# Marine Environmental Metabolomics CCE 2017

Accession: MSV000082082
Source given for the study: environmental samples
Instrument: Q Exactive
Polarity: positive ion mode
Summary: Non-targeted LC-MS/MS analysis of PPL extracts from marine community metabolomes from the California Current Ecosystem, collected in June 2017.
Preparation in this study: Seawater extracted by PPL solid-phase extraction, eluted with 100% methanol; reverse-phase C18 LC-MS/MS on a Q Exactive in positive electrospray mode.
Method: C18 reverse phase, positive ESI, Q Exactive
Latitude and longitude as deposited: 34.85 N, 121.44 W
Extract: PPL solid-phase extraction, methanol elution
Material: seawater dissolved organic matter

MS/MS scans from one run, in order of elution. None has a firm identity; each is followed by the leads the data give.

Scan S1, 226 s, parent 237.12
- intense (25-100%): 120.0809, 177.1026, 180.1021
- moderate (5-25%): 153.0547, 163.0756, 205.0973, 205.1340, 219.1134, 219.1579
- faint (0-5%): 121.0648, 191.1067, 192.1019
No formula scored well. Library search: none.

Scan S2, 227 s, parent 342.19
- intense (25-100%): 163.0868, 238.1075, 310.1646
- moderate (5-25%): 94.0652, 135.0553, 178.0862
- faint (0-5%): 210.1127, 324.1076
Low-mass fragments fit 94.0652 C6H8N+. No formula scored well. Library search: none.

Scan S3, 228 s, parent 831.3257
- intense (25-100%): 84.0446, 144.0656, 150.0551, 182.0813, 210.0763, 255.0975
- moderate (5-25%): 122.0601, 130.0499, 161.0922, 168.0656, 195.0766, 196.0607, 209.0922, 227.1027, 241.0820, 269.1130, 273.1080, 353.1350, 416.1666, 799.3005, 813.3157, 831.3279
Low-mass fragments fit 168.0656 C8H10NO3+, 161.0922 C6H13N2O3+, 144.0656 C6H10NO3+, 130.0499 C5H8NO3+, 122.0601 C7H8NO+, 84.0446 C4H6NO+. No formula scored well. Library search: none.

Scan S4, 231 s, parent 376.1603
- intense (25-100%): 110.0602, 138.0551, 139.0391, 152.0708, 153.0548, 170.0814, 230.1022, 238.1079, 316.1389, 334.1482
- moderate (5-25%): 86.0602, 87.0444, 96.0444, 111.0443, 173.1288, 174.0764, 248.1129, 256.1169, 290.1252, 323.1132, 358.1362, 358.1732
Low-mass fragments fit 174.0764 C7H12NO4+, 173.1288 C8H17N2O2+, 170.0814 C8H12NO3+, 153.0548 C8H9O3+, 152.0708 C8H10NO2+, 139.0391 C7H7O3+, 138.0551 C7H8NO2+, 111.0443 C6H7O2+, 110.0602 C6H8NO+, 96.0444 C5H6NO+, 87.0444 C4H7O2+, 86.0602 C4H8NO+. No formula scored well. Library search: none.

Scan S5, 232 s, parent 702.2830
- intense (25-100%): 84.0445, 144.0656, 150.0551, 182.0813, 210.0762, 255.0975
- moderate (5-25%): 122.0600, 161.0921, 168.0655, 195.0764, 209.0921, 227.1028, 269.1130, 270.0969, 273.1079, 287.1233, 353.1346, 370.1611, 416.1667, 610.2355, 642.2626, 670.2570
Low-mass fragments fit 168.0655 C8H10NO3+, 161.0921 C6H13N2O3+, 144.0656 C6H10NO3+, 122.0600 C7H8NO+, 84.0445 C4H6NO+. No formula scored well. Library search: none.

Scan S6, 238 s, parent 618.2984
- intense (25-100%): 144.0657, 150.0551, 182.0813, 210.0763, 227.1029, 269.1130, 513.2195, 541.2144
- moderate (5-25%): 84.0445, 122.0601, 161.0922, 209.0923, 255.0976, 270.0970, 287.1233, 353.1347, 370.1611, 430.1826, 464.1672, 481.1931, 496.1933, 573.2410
Low-mass fragments fit 161.0922 C6H13N2O3+, 144.0657 C6H10NO3+, 122.0601 C7H8NO+, 84.0445 C4H6NO+. No formula scored well. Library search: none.

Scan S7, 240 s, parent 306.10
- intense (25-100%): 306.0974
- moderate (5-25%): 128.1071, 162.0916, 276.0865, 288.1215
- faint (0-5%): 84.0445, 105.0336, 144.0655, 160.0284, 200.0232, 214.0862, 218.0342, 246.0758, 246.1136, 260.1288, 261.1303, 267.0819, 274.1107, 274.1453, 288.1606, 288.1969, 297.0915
Low-mass fragments fit 144.0655 C6H10NO3+, 128.1071 C7H14NO+, 84.0445 C4H6NO+. No formula scored well. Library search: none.

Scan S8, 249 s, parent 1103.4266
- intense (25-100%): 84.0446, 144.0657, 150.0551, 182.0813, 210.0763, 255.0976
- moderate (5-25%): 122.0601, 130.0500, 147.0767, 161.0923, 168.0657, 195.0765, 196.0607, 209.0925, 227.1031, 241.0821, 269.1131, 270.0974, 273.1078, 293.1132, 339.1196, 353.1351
Low-mass fragments fit 168.0657 C8H10NO3+, 161.0923 C6H13N2O3+, 147.0767 C5H11N2O3+, 144.0657 C6H10NO3+, 130.0500 C5H8NO3+, 122.0601 C7H8NO+, 84.0446 C4H6NO+. No formula scored well. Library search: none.
